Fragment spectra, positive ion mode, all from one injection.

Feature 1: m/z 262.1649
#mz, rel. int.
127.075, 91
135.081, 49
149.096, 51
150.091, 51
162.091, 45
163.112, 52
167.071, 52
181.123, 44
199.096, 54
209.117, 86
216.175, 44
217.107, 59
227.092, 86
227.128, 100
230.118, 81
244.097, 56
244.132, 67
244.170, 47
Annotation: Losses from the precursor: H2O + NH3 to 227.128, C2H7N to 217.107. Ion formula probably C12H24NO5+. Confidence 0.59. Retention 276 s.

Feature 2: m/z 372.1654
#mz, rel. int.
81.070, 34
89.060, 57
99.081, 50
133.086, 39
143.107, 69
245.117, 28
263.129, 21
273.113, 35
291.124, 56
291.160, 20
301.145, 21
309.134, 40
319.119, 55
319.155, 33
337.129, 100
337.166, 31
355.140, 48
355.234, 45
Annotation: Losses from the precursor: NH3 to 355.140, H2O + NH3 to 337.129. Likely formula C17H22O8 ([M+NH4]+, ion C17H26NO8+). Confidence 0.97. Retention 270 s.

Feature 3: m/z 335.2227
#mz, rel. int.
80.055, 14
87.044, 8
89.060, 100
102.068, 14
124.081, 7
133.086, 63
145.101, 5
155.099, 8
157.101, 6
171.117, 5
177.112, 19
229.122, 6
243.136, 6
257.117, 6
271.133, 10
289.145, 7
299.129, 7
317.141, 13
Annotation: Likely formula C20H30O4 ([M+H]+, ion C20H31O4+). Confidence 0.78. Retention 288 s.
Structure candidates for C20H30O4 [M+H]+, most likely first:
Prostaglandin J2, CCCCCC(O)C=CC1C(=O)C=CC1CC=CCCCC(=O)O (10%)
not listed (90%)

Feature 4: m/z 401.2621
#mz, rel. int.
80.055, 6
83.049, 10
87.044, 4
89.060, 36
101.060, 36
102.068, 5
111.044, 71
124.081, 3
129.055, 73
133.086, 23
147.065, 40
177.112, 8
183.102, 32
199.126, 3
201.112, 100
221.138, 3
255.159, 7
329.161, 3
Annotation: Fragments with one fitting formula: 147.065 C6H11O4+, 133.086 C6H13O3+, 111.044 C6H7O2+, 101.060 C5H9O2+, 89.060 C4H9O2+, 83.049 C5H7O+. Commonly read as 133.086 (polyethylene glycol unit), 89.060 (polyethylene glycol unit), though other structures fit. No formula scored well. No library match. Retention 307 s.

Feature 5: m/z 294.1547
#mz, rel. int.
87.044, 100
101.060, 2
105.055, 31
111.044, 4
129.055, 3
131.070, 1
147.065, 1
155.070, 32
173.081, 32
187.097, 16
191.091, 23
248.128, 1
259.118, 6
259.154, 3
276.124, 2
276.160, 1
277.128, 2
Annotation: Tentatively 3R-[3R-(3R-Hydroxybutyryloxy)-butyryloxy)buteric acid, CC(O)CC(=O)OC(C)CC(=O)OC(C)CC(=O)O (C12H20O7, [M+NH4]+). Confidence 0.70. Retention 305 s.
Structure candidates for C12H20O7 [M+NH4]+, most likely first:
3R-[3R-(3R-Hydroxybutyryloxy)-butyryloxy)buteric acid, CC(O)CC(=O)OC(C)CC(=O)OC(C)CC(=O)O (70%)
not listed (30%)

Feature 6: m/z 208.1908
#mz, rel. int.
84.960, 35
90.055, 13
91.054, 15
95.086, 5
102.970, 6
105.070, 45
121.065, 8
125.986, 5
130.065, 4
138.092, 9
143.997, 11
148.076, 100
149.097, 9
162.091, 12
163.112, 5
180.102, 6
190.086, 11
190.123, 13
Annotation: Ion formula probably C10H26NO3+. The call may need more than this one scan. Retention 299 s.

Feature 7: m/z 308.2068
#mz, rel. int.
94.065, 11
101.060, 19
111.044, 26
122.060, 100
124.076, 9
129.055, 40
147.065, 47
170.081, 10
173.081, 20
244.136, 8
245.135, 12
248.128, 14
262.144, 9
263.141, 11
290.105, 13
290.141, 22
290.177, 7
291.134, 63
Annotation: Ion formula C14H30NO6+; adduct and structure open. Likely class: Fatty Acyls. This scan alone may not settle the call. Confidence 0.97. Retention 272 s.

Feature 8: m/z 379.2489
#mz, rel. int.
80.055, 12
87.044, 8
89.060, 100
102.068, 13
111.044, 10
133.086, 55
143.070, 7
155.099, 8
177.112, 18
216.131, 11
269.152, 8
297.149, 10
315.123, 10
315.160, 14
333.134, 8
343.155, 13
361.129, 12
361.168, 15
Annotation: Ion formula probably C22H35O5+. Confidence 0.76. Retention 305 s.

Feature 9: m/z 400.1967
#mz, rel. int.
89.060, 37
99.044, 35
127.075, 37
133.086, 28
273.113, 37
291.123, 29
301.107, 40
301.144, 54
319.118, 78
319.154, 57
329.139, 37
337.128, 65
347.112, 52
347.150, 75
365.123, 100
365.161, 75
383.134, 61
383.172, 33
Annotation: Likely formula C19H26O8 ([M+NH4]+, ion C19H30NO8+). Confidence 1.00. Retention 270 s.

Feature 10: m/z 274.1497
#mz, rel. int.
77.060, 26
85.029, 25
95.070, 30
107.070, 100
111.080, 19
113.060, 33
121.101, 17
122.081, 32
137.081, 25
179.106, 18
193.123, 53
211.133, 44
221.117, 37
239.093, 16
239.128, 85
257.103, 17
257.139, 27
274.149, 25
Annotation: Fragments with one fitting formula: 137.081 C5H13O4+, 122.081 C4H12NO3+, 107.070 C4H11O3+, 77.060 C3H9O2+. No formula scored well. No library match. Retention 306 s.

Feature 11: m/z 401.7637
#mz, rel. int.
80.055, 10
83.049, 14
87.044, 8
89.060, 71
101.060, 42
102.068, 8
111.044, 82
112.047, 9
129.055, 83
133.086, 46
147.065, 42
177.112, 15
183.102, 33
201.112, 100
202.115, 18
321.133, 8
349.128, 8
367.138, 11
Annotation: Fragments with one fitting formula: 147.065 C6H11O4+, 133.086 C6H13O3+, 111.044 C6H7O2+, 101.060 C5H9O2+, 89.060 C4H9O2+, 87.044 C4H7O2+, 83.049 C5H7O+. Commonly read as 133.086 (polyethylene glycol unit), 89.060 (polyethylene glycol unit), though other structures fit. No formula scored well. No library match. Retention 310 s.

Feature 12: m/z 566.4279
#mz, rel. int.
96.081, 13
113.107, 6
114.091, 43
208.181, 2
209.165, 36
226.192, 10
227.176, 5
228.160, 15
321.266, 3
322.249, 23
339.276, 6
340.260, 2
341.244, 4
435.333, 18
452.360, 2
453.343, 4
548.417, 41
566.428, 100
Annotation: Losses from the precursor: H2O to 548.417. Tentatively O=C1CCCCCNC(=O)CCCCCNC(=O)CCCCCNC(=O)CCCCCNC(=O)CCCCCN1 (C30H55N5O5, [M+H]+). Confidence 0.58. Retention 288 s.
Structure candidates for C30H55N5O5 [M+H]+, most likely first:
O=C1CCCCCNC(=O)CCCCCNC(=O)CCCCCNC(=O)CCCCCNC(=O)CCCCCN1 (58%)
not listed (42%)

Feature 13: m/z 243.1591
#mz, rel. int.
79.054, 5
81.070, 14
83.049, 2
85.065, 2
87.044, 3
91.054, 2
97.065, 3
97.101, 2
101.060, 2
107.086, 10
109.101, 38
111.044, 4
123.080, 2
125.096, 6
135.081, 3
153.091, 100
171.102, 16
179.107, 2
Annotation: Likely formula C13H22O4 ([M+H]+, ion C13H23O4+). Confidence 0.86. Retention 280 s.

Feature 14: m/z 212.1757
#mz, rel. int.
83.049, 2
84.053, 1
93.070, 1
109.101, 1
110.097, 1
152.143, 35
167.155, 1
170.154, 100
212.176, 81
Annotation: Likely formula C11H21N3O ([M+H]+, ion C11H22N3O+). Confidence 0.82. Retention 308 s.

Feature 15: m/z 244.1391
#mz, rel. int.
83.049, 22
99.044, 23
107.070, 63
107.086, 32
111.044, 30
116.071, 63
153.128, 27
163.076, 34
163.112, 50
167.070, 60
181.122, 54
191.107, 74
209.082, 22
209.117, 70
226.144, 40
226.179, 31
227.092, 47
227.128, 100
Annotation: Fragments with one fitting formula: 107.070 C4H11O3+. No formula scored well. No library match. Retention 283 s.

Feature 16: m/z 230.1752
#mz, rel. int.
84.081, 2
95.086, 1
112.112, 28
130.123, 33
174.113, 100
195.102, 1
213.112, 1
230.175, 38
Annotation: Losses from the precursor: C4H8 to 174.113. Likely Icaridin, CCC(C)OC(=O)N1CCCCC1CCO (C12H23NO3, [M+H]+). Likely class: Piperidines. Confidence 0.81. Retention 271 s.
Structure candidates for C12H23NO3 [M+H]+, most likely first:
Icaridin, CCC(C)OC(=O)N1CCCCC1CCO (81%)
not listed (19%)

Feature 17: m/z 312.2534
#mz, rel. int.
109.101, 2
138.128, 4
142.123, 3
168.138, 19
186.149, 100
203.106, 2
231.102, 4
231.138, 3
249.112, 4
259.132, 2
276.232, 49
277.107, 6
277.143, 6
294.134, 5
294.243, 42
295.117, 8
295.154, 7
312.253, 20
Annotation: Losses from the precursor: H2O to 294.243, 2 H2O to 276.232. Likely formula C18H33NO3 ([M+H]+, ion C18H34NO3+). Confidence 0.77. Retention 291 s.

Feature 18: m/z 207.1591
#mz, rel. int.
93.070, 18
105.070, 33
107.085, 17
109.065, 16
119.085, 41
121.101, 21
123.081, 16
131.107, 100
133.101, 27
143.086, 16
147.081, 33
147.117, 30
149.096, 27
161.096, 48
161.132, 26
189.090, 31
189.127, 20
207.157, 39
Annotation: Likely formula C10H22O4 ([M+H]+, ion C10H23O4+). Retention 290 s.

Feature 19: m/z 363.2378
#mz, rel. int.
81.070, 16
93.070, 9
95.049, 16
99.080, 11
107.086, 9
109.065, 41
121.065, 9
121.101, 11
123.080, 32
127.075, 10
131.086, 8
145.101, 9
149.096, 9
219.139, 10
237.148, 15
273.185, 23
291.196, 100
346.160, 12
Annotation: Likely formula C18H34O7 ([M+H]+, ion C18H35O7+). Confidence 0.83. Retention 295 s.

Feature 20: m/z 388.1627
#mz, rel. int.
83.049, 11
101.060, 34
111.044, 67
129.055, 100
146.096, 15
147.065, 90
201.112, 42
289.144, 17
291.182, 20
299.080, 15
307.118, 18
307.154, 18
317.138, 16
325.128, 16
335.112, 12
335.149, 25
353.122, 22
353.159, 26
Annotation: Fragments with one fitting formula: 147.065 C6H11O4+, 146.096 C10H12N+, 111.044 C6H7O2+, 101.060 C5H9O2+, 83.049 C5H7O+. No formula scored well. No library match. Retention 307 s.

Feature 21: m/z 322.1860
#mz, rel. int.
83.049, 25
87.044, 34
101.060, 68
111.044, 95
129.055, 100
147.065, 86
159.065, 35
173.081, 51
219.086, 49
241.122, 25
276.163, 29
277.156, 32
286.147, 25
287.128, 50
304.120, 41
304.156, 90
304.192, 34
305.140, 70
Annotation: Ion formula probably C14H28NO7+. This ion alone may not settle the call. Confidence 0.62. Retention 305 s.

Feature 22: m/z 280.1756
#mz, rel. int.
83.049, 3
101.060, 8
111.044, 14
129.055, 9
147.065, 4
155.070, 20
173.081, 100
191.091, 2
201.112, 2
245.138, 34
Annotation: Losses from the precursor: H2O + NH3 to 245.138. Likely formula C12H22O6 ([M+NH4]+, ion C12H26NO6+). Some main peaks are unassigned, so the spectrum may be mixed. Retention 272 s.

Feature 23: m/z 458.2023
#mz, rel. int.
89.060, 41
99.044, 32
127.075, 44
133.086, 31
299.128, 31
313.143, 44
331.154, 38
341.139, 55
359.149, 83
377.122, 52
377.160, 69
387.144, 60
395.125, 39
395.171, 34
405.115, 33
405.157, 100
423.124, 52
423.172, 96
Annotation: Likely formula C21H28O10 ([M+NH4]+, ion C21H32NO10+). Confidence 0.94. Retention 280 s.

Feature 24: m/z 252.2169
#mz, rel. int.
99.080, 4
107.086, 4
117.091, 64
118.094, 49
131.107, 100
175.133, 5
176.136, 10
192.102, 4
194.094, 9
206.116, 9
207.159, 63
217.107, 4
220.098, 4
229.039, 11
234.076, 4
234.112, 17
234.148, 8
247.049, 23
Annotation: Losses from the precursor: C2H7N to 207.159. Likely formula C12H26O4 ([M+NH4]+, ion C12H30NO4+). This scan alone may not settle the call. Confidence 0.75. Retention 279 s.

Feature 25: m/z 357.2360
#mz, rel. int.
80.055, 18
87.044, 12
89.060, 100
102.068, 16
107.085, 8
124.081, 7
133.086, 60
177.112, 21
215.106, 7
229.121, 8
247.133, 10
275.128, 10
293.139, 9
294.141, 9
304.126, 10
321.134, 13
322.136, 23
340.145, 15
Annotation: Fragments with one fitting formula: 133.086 C6H13O3+, 107.085 C8H11+, 89.060 C4H9O2+, 87.044 C4H7O2+. Commonly read as 133.086 (polyethylene glycol unit), 89.060 (polyethylene glycol unit), though other structures fit. No formula scored well. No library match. Retention 297 s.

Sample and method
Source given for the study: environmental samples
Mass spectrometer: Q Exactive
Study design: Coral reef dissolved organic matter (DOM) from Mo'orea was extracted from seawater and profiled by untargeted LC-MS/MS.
Material: seawater DOM (PPL extract)
Setting: coral reef, Mo'orea
Method: Q Exactive LC-MS/MS, PPL extract
Title: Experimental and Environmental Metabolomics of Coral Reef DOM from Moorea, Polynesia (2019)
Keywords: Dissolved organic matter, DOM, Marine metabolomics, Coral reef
